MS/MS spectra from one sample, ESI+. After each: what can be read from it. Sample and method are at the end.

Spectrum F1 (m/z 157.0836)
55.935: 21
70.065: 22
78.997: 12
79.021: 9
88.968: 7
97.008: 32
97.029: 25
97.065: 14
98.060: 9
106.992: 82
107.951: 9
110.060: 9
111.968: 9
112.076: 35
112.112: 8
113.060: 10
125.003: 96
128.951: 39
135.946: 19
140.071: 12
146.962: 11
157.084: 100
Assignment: Low-mass fragments fit 113.060 C6H9O2+, 112.076 C6H10NO+, 110.060 C6H8NO+, 98.060 C5H8NO+, 97.029 C5H5O2+. RT 39 s.

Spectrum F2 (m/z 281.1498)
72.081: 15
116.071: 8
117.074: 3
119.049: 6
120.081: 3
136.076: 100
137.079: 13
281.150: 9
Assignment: [M+H]+ of C14H20N2O4; a weak lead is Val-Tyr, CC(C)C(N)C(=O)NC(Cc1ccc(O)cc1)C(=O)O or something close to it. Likely class: Carboxylic acids and derivatives. RT 38 s.
Ranked candidates for C14H20N2O4 [M+H]+: Val-Tyr, CC(C)C(N)C(=O)NC(Cc1ccc(O)cc1)C(=O)O 22% | Tyrosyl-Valine, CC(C)C(NC(=O)C(N)Cc1ccc(O)cc1)C(=O)O 5% | none of these 73%
Peak formulas, by exact mass: 72.081 = C4H10N+ | 116.071 = C5H10NO2+ (C9H11NO2 lost) | 119.049 = C8H7O+ (C6H14N2O3 lost) | 136.076 = C8H10NO+ (C6H11NO3 lost) | 281.150 = C14H21N2O4+ precursor

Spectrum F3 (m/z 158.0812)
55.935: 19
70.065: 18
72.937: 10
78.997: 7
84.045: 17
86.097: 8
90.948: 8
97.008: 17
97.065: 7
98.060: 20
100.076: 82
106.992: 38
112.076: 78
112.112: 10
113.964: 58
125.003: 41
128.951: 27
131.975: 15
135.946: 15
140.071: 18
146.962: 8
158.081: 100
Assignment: Ion C7H12NO3+, likely [M+H]+ of C7H11NO3; structure open. RT 35 s.

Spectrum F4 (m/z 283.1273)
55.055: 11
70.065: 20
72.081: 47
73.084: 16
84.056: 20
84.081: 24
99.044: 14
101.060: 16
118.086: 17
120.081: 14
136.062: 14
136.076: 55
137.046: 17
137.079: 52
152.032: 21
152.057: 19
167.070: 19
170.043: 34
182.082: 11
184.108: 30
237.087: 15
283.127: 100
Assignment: Ion C11H20N2NaO5+, likely [M+Na]+ of C11H20N2O5; structure open. Likely class: Carboxylic acids and derivatives. Another ion of the same compound would help confirm this. RT 36 s.
Peak formulas, by exact mass: 55.055 = C4H7+ | 70.065 = C4H8N+ | 72.081 = C4H10N+ | 84.081 = C5H10N+ (C6H10NNaO5 lost) | 99.044 = C5H7O2+ (C6H13N2NaO3 lost) | 101.060 = C5H9O2+ (C6H11N2NaO3 lost) | 118.086 = C5H12NO2+ (C6H8NNaO3 lost) | 120.081 = C8H10N+ (C3H10NNaO5 lost) | 136.076 = C8H10NO+ (C3H10NNaO4 lost) | 152.032 = C5H7NNaO3+ (C6H13NO2 lost) | 167.070 = C9H11O3+ (C2H9N2NaO2 lost) | 170.043 = C5H9NNaO4+ (C6H11NO lost) | 182.082 = C9H12NO3+ (C2H8NNaO2 lost) | 283.127 = C11H20N2NaO5+ precursor

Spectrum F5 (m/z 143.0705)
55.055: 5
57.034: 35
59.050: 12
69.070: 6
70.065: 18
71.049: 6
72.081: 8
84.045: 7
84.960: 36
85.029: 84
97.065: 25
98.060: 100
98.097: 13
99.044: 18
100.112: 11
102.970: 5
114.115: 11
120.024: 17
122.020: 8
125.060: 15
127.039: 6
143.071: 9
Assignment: Mass differences fit H2O to 125.060, CH2O2 to 97.065. Low-mass fragments fit 127.039 C6H7O3+, 125.060 C7H9O2+, 99.044 C5H7O2+, 98.060 C5H8NO+, 97.065 C6H9O+, 85.029 C4H5O2+, 84.045 C4H6NO+, 71.049 C4H7O+, 70.065 C4H8N+, 69.070 C5H9+, 59.050 C3H7O+, 57.034 C3H5O+, 55.055 C4H7+. RT 29 s.

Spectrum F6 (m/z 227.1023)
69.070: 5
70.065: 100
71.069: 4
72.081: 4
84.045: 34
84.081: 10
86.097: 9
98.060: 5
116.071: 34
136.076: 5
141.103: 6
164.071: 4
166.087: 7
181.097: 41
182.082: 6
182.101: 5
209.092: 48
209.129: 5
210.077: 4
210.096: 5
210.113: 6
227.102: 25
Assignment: [M+H]+ of C10H14N2O4; probably Cyclo(Pro-Glu), O=C(O)CCC1NC(=O)C2CCCN2C1=O or a near isomer. Likely class: Carboxylic acids and derivatives. RT 32 s.
Ranked candidates for C10H14N2O4 [M+H]+: Cyclo(Pro-Glu), O=C(O)CCC1NC(=O)C2CCCN2C1=O 73% | none of these 27%
Peak formulas, by exact mass: 69.070 = C5H9+ (C5H6N2O4 lost) | 70.065 = C4H8N+ (C6H7NO4 lost) | 84.045 = C4H6NO+ (C6H9NO3 lost) | 84.081 = C5H10N+ (C5H5NO4 lost) | 86.097 = C5H12N+ (C5H3NO4 lost) | 98.060 = C5H8NO+ (C5H7NO3 lost) | 116.071 = C5H10NO2+ (C5H5NO2 lost) | 136.076 = C8H10NO+ (C2H5NO3 lost) | 141.103 = C7H13N2O+ (C3H2O3 lost) | 164.071 = C9H10NO2+ (CH5NO2 lost) | 166.087 = C9H12NO2+ (CH3NO2 lost) | 181.097 = C9H13N2O2+ (CH2O2 lost) | 182.082 = C9H12NO3+ (CH3NO lost) | 209.092 = C10H13N2O3+ (H2O lost) | 227.102 = C10H15N2O4+ precursor

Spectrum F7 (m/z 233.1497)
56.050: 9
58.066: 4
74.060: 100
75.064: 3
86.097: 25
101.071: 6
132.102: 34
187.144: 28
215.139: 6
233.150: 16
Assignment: Ion C10H21N2O4+, likely [M+H]+ of C10H20N2O4; structure open. Likely class: Carboxylic acids and derivatives. RT 32 s.
Ranked candidates for C10H20N2O4 [M+H]+: Threonylleucine, CC(C)CC(NC(=O)C(N)C(C)O)C(=O)O 30% | Thr-Ile, CCC(C)C(NC(=O)C(N)C(C)O)C(=O)O 10% | none of these 60%
Peak formulas, by exact mass: 56.050 = C3H6N+ (C7H15NO4 lost) | 74.060 = C3H8NO+ (C7H13NO3 lost) | 86.097 = C5H12N+ (C5H9NO4 lost) | 101.071 = C4H9N2O+ (C6H12O3 lost) | 132.102 = C6H14NO2+ (C4H7NO2 lost) | 187.144 = C9H19N2O2+ (CH2O2 lost) | 215.139 = C10H19N2O3+ (H2O lost) | 233.150 = C10H21N2O4+ precursor

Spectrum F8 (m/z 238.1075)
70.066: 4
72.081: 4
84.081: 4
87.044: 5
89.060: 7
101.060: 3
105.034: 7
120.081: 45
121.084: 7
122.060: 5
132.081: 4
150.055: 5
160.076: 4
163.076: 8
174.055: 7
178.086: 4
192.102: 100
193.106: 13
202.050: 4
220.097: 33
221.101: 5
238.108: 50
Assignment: Ion C12H16NO4+, likely [M+H]+ of C12H15NO4; structure open. Likely class: Carboxylic acids and derivatives. A better scan would help confirm this. RT 41 s.
Peak formulas, by exact mass: 72.081 = C4H10N+ (C8H6O4 lost) | 84.081 = C5H10N+ (C7H6O4 lost) | 87.044 = C4H7O2+ (C8H9NO2 lost) | 89.060 = C4H9O2+ (C8H7NO2 lost) | 105.034 = C7H5O+ (C5H11NO3 lost) | 120.081 = C8H10N+ (C4H6O4 lost) | 122.060 = C7H8NO+ (C5H8O3 lost) | 150.055 = C8H8NO2+ (C4H8O2 lost) | 163.076 = C10H11O2+ (C2H5NO2 lost) | 174.055 = C10H8NO2+ (C2H8O2 lost) | 192.102 = C11H14NO2+ (CH2O2 lost) | 220.097 = C12H14NO3+ (H2O lost) | 238.108 = C12H16NO4+ precursor

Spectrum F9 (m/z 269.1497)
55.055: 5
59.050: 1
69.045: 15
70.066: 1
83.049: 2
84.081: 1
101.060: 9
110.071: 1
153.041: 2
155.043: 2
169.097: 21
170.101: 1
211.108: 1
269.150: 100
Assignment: Tentative composition C13H21N2O4+. RT 32 s.
Ranked candidates for C13H21N2O4 [M]+: O=C(O)CCCCn1cc[n+](CCCCC(=O)O)c1 (in silico) 17% | none of these 83%
Peak formulas, by exact mass: 55.055 = C4H7+ | 69.045 = C3H5N2+ | 83.049 = C5H7O+ (C8H14N2O3 lost) | 101.060 = C5H9O2+ (C8H12N2O2 lost) | 169.097 = C8H13N2O2+ (C5H8O2 lost) | 269.150 = C13H21N2O4+ precursor

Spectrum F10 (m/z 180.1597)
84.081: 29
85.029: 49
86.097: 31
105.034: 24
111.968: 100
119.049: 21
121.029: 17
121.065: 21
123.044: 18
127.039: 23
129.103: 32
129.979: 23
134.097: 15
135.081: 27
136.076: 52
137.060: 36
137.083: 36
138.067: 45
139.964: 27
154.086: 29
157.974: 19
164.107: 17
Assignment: No confident match or formula. RT 40 s.

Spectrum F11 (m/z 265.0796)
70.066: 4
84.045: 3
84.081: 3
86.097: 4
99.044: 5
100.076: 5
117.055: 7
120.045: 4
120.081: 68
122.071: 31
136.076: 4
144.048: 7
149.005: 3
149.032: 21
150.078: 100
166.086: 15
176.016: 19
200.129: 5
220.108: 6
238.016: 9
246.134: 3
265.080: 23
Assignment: Ion formula C10H14N2NaO5+; adduct and structure open. RT 30 s.

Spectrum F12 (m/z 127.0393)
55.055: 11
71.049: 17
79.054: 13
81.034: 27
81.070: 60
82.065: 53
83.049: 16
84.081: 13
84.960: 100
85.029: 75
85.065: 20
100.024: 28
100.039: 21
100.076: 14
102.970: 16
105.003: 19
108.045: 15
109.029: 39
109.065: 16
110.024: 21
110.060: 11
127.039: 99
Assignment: Mass differences fit H2O to 109.029, C2H2O to 85.029, CO2 to 83.049, CH2O2 to 81.034. Low-mass fragments fit 109.029 C6H5O2+, 85.029 C4H5O2+, 83.049 C5H7O+, 81.034 C5H5O+, 79.054 C6H7+, 71.049 C4H7O+, 55.055 C4H7+. RT 36 s.

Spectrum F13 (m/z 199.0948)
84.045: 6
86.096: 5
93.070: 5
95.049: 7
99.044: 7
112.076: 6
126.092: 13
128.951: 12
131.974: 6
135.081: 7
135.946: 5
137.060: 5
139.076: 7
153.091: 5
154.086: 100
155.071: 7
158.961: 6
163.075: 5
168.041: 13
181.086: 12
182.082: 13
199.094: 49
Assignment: Low-mass fragments fit 155.071 C8H11O3+, 154.086 C8H12NO2+, 135.081 C9H11O+, 126.092 C7H12NO+, 99.044 C5H7O2+, 95.049 C6H7O+, 93.070 C7H9+. RT 41 s.

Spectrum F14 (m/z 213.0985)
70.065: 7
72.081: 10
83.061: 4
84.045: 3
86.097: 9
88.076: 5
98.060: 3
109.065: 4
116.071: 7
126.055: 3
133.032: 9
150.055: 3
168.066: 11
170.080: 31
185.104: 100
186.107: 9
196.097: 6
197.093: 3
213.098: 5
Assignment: Ion C8H13N4O3+, likely [M+H]+ of C8H12N4O3; structure open. RT 40 s.
Ranked candidates for C8H12N4O3 [M+H]+: CN(C=O)c1c(N)n(C)c(=O)n(C)c1=O 48% | none of these 52%
Peak formulas, by exact mass: 70.065 = C4H8N+ (C4H5N3O3 lost) | 72.081 = C4H10N+ (C4H3N3O3 lost) | 86.097 = C5H12N+ (C3HN3O3 lost) | 88.076 = C4H10NO+ (C4H3N3O2 lost) | 116.071 = C5H10NO2+ (C3H3N3O lost) | 170.080 = C6H10N4O2+• | 185.104 = C7H13N4O2+ (CO lost) | 213.098 = C8H13N4O3+ precursor

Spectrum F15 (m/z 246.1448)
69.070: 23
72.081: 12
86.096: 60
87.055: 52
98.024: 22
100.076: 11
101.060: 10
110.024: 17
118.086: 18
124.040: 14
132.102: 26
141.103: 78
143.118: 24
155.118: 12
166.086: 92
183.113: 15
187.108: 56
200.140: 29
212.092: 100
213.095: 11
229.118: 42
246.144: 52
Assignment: Ion C10H20N3O4+, likely [M+H]+ of C10H19N3O4; structure open. Likely class: Carboxylic acids and derivatives. RT 31 s.
Ranked candidates for C10H19N3O4 [M+H]+: Asparaginyl-Isoleucine, CCC(C)C(NC(=O)C(N)CC(N)=O)C(=O)O 18% | Asn-Leu, CC(C)CC(NC(=O)C(N)CC(N)=O)C(=O)O 4% | none of these 78%
Peak formulas, by exact mass: 69.070 = C5H9+ (C5H11N3O4 lost) | 72.081 = C4H10N+ (C6H10N2O4 lost) | 86.096 = C5H12N+ (C5H8N2O4 lost) | 87.055 = C3H7N2O+ (C7H13NO3 lost) | 98.024 = C4H4NO2+ (C6H16N2O2 lost) | 100.076 = C5H10NO+ (C5H10N2O3 lost) | 101.060 = C5H9O2+ (C5H11N3O2 lost) | 110.024 = C5H4NO2+ (C5H16N2O2 lost) | 118.086 = C5H12NO2+ (C5H8N2O2 lost) | 124.040 = C6H6NO2+ (C4H14N2O2 lost) | 132.102 = C6H14NO2+ (C4H6N2O2 lost) | 141.103 = C7H13N2O+ (C3H7NO3 lost) | 143.118 = C7H15N2O+ (C3H5NO3 lost) | 155.118 = C8H15N2O+ (C2H5NO3 lost) | 166.086 = C9H12NO2+ (CH8N2O2 lost) | 183.113 = C9H15N2O2+ (CH5NO2 lost) | 187.108 = C8H15N2O3+ (C2H5NO lost) | 200.140 = C9H18N3O2+ (CH2O2 lost) | 229.118 = C10H17N2O4+ (NH3 lost) | 246.144 = C10H20N3O4+ precursor

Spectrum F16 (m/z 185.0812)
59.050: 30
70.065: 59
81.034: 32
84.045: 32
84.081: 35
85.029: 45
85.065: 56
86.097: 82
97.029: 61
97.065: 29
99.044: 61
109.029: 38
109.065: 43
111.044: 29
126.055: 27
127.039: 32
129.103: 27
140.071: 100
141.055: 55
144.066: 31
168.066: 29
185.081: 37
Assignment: Low-mass fragments fit 144.066 C6H10NO3+, 141.055 C7H9O3+, 140.071 C7H10NO2+, 127.039 C6H7O3+, 126.055 C6H8NO2+, 111.044 C6H7O2+, 109.065 C7H9O+, 109.029 C6H5O2+, 99.044 C5H7O2+, 97.065 C6H9O+, 97.029 C5H5O2+, 85.065 C5H9O+, 85.029 C4H5O2+, 81.034 C5H5O+, 59.050 C3H7O+. RT 30 s.

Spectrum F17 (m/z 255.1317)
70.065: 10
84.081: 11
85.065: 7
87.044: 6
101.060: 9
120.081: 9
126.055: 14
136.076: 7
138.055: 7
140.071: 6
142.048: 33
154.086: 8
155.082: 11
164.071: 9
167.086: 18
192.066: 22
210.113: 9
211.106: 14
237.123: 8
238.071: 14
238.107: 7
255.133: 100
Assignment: Ion C10H20N2NaO4+, likely [M+Na]+ of C10H20N2O4; structure open. RT 34 s.
Peak formulas, by exact mass: 70.065 = C4H8N+ (C6H12NNaO4 lost) | 84.081 = C5H10N+ (C5H10NNaO4 lost) | 85.065 = C5H9O+ (C5H11N2NaO3 lost) | 87.044 = C4H7O2+ (C6H13N2NaO2 lost) | 101.060 = C5H9O2+ (C5H11N2NaO2 lost) | 120.081 = C8H10N+ (C2H10NNaO4 lost) | 126.055 = C6H8NO2+ (C4H12NNaO2 lost) | 136.076 = C8H10NO+ (C2H10NNaO3 lost) | 138.055 = C7H8NO2+ (C3H12NNaO2 lost) | 140.071 = C7H10NO2+ (C3H10NNaO2 lost) | 142.048 = C4H9NNaO3+ (C6H11NO lost) | 154.086 = C8H12NO2+ (C2H8NNaO2 lost) | 155.082 = C7H11N2O2+ (C3H9NaO2 lost) | 164.071 = C9H10NO2+ (CH10NNaO2 lost) | 211.106 = C8H16N2NaO3+ (C2H4O lost) | 255.133 = C10H20N2NaO4+ precursor

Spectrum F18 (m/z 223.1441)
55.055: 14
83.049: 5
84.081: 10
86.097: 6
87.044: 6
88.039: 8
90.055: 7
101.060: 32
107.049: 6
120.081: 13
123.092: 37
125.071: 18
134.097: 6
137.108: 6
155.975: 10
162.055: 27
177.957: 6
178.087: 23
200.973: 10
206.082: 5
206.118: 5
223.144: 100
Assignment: Tentative composition C12H19N2O2+. RT 35 s.
Peak formulas, by exact mass: 55.055 = C4H7+ (C8H12N2O2 lost) | 83.049 = C5H7O+ (C7H12N2O lost) | 84.081 = C5H10N+ (C7H9NO2 lost) | 86.097 = C5H12N+ (C7H7NO2 lost) | 87.044 = C4H7O2+ (C8H12N2 lost) | 88.039 = C3H6NO2+ (C9H13N lost) | 90.055 = C3H8NO2+ (C9H11N lost) | 101.060 = C5H9O2+ (C7H10N2 lost) | 107.049 = C7H7O+ (C5H12N2O lost) | 120.081 = C8H10N+ (C4H9NO2 lost) | 123.092 = C7H11N2+ (C5H8O2 lost) | 125.071 = C6H9N2O+ (C6H10O lost) | 134.097 = C9H12N+ (C3H7NO2 lost) | 137.108 = C8H13N2+ (C4H6O2 lost) | 178.087 = C10H12NO2+ (C2H7N lost) | 206.118 = C12H16NO2+ (NH3 lost) | 223.144 = C12H19N2O2+ precursor

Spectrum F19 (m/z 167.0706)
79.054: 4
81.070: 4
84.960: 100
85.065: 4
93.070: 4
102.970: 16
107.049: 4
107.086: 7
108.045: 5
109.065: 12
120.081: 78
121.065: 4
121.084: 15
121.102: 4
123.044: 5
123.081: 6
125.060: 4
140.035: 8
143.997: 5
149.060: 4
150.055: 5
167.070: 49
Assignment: Low-mass fragments fit 123.081 C8H11O+, 109.065 C7H9O+, 108.045 C6H6NO+, 107.086 C8H11+. RT 42 s.

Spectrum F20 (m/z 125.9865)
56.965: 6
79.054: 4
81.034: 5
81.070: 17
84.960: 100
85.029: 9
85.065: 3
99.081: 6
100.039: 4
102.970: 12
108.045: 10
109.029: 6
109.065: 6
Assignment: Likely calcium adduct ion: CaC3H4NO2+. RT 42 s.

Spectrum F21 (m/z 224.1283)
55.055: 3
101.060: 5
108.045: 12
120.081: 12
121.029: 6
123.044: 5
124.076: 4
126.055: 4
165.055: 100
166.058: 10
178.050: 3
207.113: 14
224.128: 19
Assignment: Ion C12H18NO3+, likely [M]+ of C12H18NO3; structure open. RT 39 s.
Ranked candidates for C12H18NO3 [M]+: 4-Hydroxybenzoylcholine, C[N+](C)(C)CCOC(=O)c1ccc(O)cc1 29% | none of these 71%
Peak formulas, by exact mass: 101.060 = C5H9O2+ (C7H9NO lost) | 108.045 = C6H6NO+ (C6H12O2 lost) | 120.081 = C8H10N+ (C4H8O3 lost) | 121.029 = C7H5O2+ (C5H13NO lost) | 123.044 = C7H7O2+ (C5H11NO lost) | 124.076 = C7H10NO+ (C5H8O2 lost) | 165.055 = C9H9O3+ (C3H9N lost) | 224.128 = C12H18NO3+ precursor

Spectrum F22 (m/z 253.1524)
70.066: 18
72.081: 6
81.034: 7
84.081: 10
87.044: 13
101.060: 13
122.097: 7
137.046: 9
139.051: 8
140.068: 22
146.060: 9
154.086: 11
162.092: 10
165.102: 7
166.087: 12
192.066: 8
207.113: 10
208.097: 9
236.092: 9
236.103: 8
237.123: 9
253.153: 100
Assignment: Ion C11H22N2NaO3+, likely [M+Na]+ of C11H22N2O3; structure open. Likely class: Carboxylic acids and derivatives. A better scan would help confirm this. RT 41 s.
Peak formulas, by exact mass: 70.066 = C4H8N+ (C7H14NNaO3 lost) | 72.081 = C4H10N+ (C7H12NNaO3 lost) | 81.034 = C5H5O+ (C6H17N2NaO2 lost) | 84.081 = C5H10N+ (C6H12NNaO3 lost) | 87.044 = C4H7O2+ (C7H15N2NaO lost) | 101.060 = C5H9O2+ (C6H13N2NaO lost) | 122.097 = C8H12N+ (C3H10NNaO3 lost) | 140.068 = C5H11NNaO2+ (C6H11NO lost) | 154.086 = C8H12NO2+ (C3H10NNaO lost) | 162.092 = C10H12NO+ (CH10NNaO2 lost) | 165.102 = C9H13N2O+ (C2H9NaO2 lost) | 166.087 = C9H12NO2+ (C2H10NNaO lost) | 253.153 = C11H22N2NaO3+ precursor

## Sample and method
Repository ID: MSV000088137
